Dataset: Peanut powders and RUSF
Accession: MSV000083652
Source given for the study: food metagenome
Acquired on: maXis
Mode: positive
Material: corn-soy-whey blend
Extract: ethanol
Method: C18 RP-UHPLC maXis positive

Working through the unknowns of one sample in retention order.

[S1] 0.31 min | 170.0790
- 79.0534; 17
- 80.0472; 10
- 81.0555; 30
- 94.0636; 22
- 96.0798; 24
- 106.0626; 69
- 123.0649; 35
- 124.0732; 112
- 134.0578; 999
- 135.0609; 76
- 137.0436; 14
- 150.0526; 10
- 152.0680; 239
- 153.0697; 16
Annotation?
Likely formula C8H11NO3 ([M+H]+, ion C8H12NO3+).
Candidates for C8H11NO3 [M+H]+, with the chance of each: pyridoxine, Cc1ncc(CO)c(CO)c1O (16%) | not listed (84%)
Peak assignments: 134.0578 C8H8NO+ loss of 2 H2O

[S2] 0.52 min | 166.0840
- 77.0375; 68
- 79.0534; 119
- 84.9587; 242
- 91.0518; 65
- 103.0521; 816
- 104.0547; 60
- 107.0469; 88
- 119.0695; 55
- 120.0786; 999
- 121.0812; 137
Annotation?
Likely formula C9H11NO2 ([M+H]+, ion C9H12NO2+).
Candidates for C9H11NO2 [M+H]+, with the chance of each: Phenylalanine, NC(Cc1ccccc1)C(=O)O (29%) | not listed (71%)
Peak assignments: 77.0375 C6H5+ loss of C3H7NO2 | 79.0534 C6H7+ loss of C3H5NO2 | 103.0521 C8H7+ loss of CH5NO2 | 107.0469 C7H7O+ loss of C2H5NO | 120.0786 C8H10N+ loss of CH2O2

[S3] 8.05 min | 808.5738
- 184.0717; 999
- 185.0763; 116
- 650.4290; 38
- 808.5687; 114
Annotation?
Likely formula C42H82NO11P ([M+H]+, ion C42H83NO11P+). Class: Glycerophospholipids.
Candidates for C42H82NO11P [M+H]+, with the chance of each: CCCCCCCCCCCCCCCC(=O)OCC(COP(=O)([O-])OCC[N+](C)(C)C)OC(=O)CCCCCCCC1OOC(CCCCCCCC)O1 (44%) | not listed (56%)
Peak assignments: 184.0717 C5H15NO4P+ | 808.5687 precursor

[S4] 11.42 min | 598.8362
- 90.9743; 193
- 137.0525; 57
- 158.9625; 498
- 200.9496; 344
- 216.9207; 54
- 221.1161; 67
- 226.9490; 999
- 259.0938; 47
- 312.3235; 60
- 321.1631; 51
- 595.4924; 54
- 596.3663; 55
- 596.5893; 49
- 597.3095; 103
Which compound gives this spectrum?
Likely inorganic or metal-containing ion.

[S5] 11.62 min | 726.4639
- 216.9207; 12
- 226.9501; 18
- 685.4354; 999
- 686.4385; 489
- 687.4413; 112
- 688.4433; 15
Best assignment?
Tentative formulas, best first: C35H68NO14+, score 0.16.

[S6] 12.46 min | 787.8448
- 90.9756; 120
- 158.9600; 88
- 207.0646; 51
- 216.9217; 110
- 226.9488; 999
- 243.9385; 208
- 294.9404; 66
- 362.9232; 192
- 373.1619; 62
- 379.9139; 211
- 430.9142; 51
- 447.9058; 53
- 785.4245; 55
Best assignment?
Likely salt cluster ion: C10H10NO23Na12+.

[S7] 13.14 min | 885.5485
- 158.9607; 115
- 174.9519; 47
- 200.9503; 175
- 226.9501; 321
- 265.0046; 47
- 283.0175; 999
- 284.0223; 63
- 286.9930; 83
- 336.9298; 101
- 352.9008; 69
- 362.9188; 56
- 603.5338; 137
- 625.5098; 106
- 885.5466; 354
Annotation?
Best ion formula, uncertain: C45H83NaO13P+.
